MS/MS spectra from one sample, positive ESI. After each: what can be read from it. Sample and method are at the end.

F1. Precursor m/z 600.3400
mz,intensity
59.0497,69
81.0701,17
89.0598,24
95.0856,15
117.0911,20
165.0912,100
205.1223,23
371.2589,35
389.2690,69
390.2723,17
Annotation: Fragments with one fitting formula: 95.0856 C7H11+, 89.0598 C4H9O2+, 81.0701 C6H9+, 59.0497 C3H7O+. RT 3.5 min.

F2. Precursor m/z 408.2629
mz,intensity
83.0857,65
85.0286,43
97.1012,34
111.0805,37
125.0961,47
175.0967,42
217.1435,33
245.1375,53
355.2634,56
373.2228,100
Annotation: Fragments with one fitting formula: 97.1012 C7H13+, 85.0286 C4H5O2+, 83.0857 C6H11+. RT 2.8 min.

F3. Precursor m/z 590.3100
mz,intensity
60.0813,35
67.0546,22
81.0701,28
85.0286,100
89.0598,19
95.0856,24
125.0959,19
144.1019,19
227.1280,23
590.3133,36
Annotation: Ranked ion formulas (unconfirmed): C28H49NO10P+ (score 0.13, explains 100%); C35H44NO7+ (score 0.13, explains 100%). Fragments with one fitting formula: 95.0856 C7H11+, 89.0598 C4H9O2+, 85.0286 C4H5O2+, 81.0701 C6H9+, 67.0546 C5H7+, 60.0813 C3H10N+. RT 3.8 min.

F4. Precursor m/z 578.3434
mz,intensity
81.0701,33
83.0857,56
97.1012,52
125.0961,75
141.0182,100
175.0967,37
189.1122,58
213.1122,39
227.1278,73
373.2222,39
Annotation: Ranked ion formulas (unconfirmed): C28H53NO9P+ (score 0.23, explains 100%). Fragments with one fitting formula: 97.1012 C7H13+, 83.0857 C6H11+, 81.0701 C6H9+. RT 3.5 min.

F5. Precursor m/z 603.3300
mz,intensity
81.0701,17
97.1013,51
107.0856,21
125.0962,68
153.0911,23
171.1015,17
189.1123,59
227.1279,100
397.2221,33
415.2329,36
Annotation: Fragments with one fitting formula: 107.0856 C8H11+, 97.1013 C7H13+, 81.0701 C6H9+. RT 3.7 min.

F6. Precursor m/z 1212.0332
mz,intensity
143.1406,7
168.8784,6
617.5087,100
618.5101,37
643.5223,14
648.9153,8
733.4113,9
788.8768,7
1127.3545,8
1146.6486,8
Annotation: Best ion formula, uncertain: C74H140NaO10+. This scan alone may not settle the call. Some main peaks are unassigned, so the spectrum may be mixed. RT 6.8 min.

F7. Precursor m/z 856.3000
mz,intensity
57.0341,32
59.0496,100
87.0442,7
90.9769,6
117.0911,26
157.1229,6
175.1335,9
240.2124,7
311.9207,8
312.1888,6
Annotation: Fragments with one fitting formula: 157.1229 C9H17O2+, 87.0442 C4H7O2+, 59.0496 C3H7O+, 57.0341 C3H5O+. RT 7.6 min.

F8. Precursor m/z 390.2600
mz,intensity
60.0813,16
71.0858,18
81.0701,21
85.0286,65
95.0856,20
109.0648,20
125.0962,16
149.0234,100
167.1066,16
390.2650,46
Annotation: Best ion formula, uncertain: C23H36NO4+. (p = 0.60). RT 2.8 min.
Assigned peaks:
  60.0813 = C3H10N+
  71.0858 = C5H11+
  81.0701 = C6H9+
  85.0286 = C4H5O2+
  95.0856 = C7H11+
  109.0648 = C7H9O+
  125.0962 = C8H13O+
  149.0234 = C8H5O3+
  167.1066 = C10H15O2+
  390.2650 = C23H36NO4+ (precursor)

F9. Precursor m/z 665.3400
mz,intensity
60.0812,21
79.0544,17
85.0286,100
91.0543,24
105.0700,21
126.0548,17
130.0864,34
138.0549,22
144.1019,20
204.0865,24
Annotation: Fragments with one fitting formula: 105.0700 C8H9+, 91.0543 C7H7+, 85.0286 C4H5O2+, 79.0544 C6H7+, 60.0812 C3H10N+. RT 2.8 min.

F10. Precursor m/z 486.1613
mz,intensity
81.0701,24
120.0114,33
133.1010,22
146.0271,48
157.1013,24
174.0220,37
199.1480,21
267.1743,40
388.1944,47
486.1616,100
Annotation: Ranked ion formulas (unconfirmed): C25H29ClN3O3S+ (score 0.11, explains 100%). Fragments with one fitting formula: 157.1013 C12H13+, 133.1010 C10H13+, 81.0701 C6H9+. RT 2.8 min.

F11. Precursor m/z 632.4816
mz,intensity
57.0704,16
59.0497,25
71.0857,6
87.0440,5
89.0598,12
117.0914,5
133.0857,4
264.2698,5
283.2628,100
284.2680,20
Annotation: Ranked ion formulas (unconfirmed): C33H66N3O8+ (score 0.09, explains 97%). Fragments with one fitting formula: 117.0914 C6H13O2+, 89.0598 C4H9O2+, 87.0440 C4H7O2+, 71.0857 C5H11+, 59.0497 C3H7O+, 57.0704 C4H9+. RT 6.1 min.

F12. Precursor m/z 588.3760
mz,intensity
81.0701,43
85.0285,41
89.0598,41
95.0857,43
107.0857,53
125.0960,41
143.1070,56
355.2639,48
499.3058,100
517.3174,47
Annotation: Ion C30H54NO10+, likely [M+NH4]+ of C30H50O10; structure open. This scan alone may not settle the call. (p = 0.73). RT 2.9 min.
Assigned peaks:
  81.0701 = C6H9+
  85.0285 = C4H5O2+
  89.0598 = C4H9O2+
  95.0857 = C7H11+
  107.0857 = C8H11+
  125.0960 = C8H13O+
  143.1070 = C8H15O2+
  499.3058 = C30H43O6+
  517.3174 = C30H45O7+

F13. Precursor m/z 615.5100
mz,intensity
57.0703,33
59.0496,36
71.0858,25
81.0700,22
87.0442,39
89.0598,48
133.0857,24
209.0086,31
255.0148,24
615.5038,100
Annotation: Fragments with one fitting formula: 89.0598 C4H9O2+, 87.0442 C4H7O2+, 81.0700 C6H9+, 71.0858 C5H11+, 59.0496 C3H7O+, 57.0703 C4H9+. RT 5.4 min.

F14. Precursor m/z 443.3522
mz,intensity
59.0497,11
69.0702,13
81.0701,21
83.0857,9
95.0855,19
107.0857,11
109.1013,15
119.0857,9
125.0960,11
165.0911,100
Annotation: The ion is C29H47O3+. Likely class: Prenol lipids. This scan alone may not settle the call. (p = 0.96). RT 3.7 min.
Structure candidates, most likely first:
  CC(=CCCC(C)(O)C=Cc1c(C)c(O)c(C)c(C)c1O)CCC=C(C)CCCC(C)C as [M+H]+, p=0.07
  13'-carboxy-alpha-tocopherol, Cc1c(C)c2c(c(C)c1O)CCC(C)(CCCC(C)CCCC(C)CCCC(C)C(=O)O)O2 as [M+H-H2O]+, p=0.04
  something else, p=0.89
Assigned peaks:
  59.0497 = C3H7O+
  69.0702 = C5H9+
  81.0701 = C6H9+
  83.0857 = C6H11+
  95.0855 = C7H11+
  107.0857 = C8H11+
  109.1013 = C8H13+
  119.0857 = C9H11+
  125.0960 = C8H13O+
  165.0911 = C10H13O2+

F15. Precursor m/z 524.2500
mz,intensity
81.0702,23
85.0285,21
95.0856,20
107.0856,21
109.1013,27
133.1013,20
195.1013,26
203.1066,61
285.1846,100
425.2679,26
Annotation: Ranked ion formulas (unconfirmed): C26H38NO10+ (score 0.40, explains 90%). Fragments with one fitting formula: 133.1013 C10H13+, 109.1013 C8H13+, 107.0856 C8H11+, 95.0856 C7H11+, 85.0285 C4H5O2+, 81.0702 C6H9+. RT 3.0 min.

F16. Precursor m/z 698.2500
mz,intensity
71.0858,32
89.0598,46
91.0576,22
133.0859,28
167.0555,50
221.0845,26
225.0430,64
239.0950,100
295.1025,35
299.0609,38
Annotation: Likely siloxane background ion. (p = 0.95). RT 5.6 min.

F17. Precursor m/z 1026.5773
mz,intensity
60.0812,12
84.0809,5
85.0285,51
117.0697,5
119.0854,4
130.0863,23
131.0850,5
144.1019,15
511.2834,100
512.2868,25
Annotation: Fragments with one fitting formula: 85.0285 C4H5O2+, 60.0812 C3H10N+. RT 2.8 min.

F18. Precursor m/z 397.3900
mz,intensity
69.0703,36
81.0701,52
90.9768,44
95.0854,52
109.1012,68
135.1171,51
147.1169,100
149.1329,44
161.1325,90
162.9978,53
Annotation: Ranked ion formulas (unconfirmed): C23H49N4O+ (score 0.13, explains 89%). Fragments with one fitting formula: 161.1325 C12H17+, 149.1329 C11H17+, 147.1169 C11H15+, 135.1171 C10H15+, 109.1012 C8H13+, 95.0854 C7H11+, 81.0701 C6H9+, 69.0703 C5H9+. RT 7.3 min.

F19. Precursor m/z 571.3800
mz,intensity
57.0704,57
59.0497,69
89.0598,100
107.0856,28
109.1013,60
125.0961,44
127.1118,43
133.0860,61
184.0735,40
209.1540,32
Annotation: Fragments with one fitting formula: 109.1013 C8H13+, 107.0856 C8H11+, 89.0598 C4H9O2+, 59.0497 C3H7O+, 57.0704 C4H9+. RT 4.1 min.

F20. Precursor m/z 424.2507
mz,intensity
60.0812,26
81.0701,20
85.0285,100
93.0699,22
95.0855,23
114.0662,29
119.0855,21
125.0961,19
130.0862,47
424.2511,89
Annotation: Ranked ion formulas (unconfirmed): C23H38NO4S+ (score 0.59, explains 94%); C26H34NO4+ (score 0.09, explains 94%). Under C23H38NO4S+: peaks explained: 130.0862 C6H12NO2+, 125.0961 C8H13O+, 119.0855 C9H11+, 95.0855 C7H11+, 93.0699 C7H9+, 85.0285 C4H5O2+, 81.0701 C6H9+, 60.0812 C3H10N+. RT 2.8 min.

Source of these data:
Species: Homo sapiens
MS platform: Q Exactive
Study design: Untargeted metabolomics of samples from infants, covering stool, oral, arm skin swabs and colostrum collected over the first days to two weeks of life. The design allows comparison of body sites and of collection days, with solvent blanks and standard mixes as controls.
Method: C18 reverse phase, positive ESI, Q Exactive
Material: feces
Time: day 14
Extract: ethanol-water (9:1)
MassIVE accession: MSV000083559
